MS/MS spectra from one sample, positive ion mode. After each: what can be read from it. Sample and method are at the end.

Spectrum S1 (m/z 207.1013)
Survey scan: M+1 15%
193.0419	18
192.0283	3
180.0535	10
178.0363	15
177.0553	100	C10H9O3+ loss of C2H6
176.1157	34
175.1804	3
152.0995	4
151.0364	2
147.9916	3
Tentative composition C12H15O3+. Confidence 0.68. Retention time: 85.9 min. Energy setting: 35.
Ranked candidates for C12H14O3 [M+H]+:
0.11 5-methoxy-2,8-dimethyl-2,3-dihydrochromen-4-one, COc1ccc(C)c2c1C(=O)CC(C)O2
0.89 other

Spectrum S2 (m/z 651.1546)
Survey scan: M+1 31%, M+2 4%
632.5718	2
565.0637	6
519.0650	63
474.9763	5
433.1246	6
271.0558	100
Composition C29H31O17+; not identified further. This scan alone may not settle the call. Retention time: 86.0 min. Energy setting: 35.

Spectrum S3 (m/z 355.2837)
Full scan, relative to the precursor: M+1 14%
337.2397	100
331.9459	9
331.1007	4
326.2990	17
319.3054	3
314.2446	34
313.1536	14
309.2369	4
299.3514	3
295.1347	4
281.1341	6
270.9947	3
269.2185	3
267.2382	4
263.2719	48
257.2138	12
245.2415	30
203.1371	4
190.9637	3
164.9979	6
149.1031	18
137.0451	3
Tentative composition C21H39O4+. Much of the strong signal is not assigned to this ion. Retention time: 86.0 min. Energy setting: 35.

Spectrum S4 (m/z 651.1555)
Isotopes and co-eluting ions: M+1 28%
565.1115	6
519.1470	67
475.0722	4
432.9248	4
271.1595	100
Composition C29H31O17+; not identified further. This scan alone may not settle the call. Much of the strong signal is not assigned to this ion. Retention time: 86.1 min. Energy setting: 35.

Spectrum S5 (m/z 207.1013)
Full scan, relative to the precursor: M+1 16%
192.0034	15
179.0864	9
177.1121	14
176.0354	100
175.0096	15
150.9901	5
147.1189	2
Composition C12H15O3+; not identified further. This scan alone may not settle the call. Much of the strong signal is not assigned to this ion. Retention time: 86.2 min. Energy setting: 35.

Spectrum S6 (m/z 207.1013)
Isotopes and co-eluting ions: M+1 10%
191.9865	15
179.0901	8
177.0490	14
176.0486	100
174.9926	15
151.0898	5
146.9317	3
Composition C12H15O3+; not identified further. This scan alone may not settle the call. Much of the strong signal is not assigned to this ion. Retention time: 86.2 min. Energy setting: 35.

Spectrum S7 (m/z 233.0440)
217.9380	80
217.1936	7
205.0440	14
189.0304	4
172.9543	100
Composition C12H9O5+; not identified further. This scan alone may not settle the call. Much of the strong signal is not assigned to this ion. Retention time: 86.2 min. Energy setting: 35.

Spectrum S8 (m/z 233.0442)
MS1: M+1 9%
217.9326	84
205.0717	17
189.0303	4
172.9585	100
Composition C12H9O5+; not identified further. This scan alone may not settle the call. Much of the strong signal is not assigned to this ion. Retention time: 86.3 min. Energy setting: 35.

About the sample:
Listed for the study as a whole: Petroselinum crispum, blank sample
Acquired on: LTQ-FT (Thermo Fisher Scientific)
This injection: cultivar: Paramount; treatment: greenhouse grown, 34S labeled; tissue: shoot; organism: Petroselinum crispum
Study: LC-MS analysis of parsley
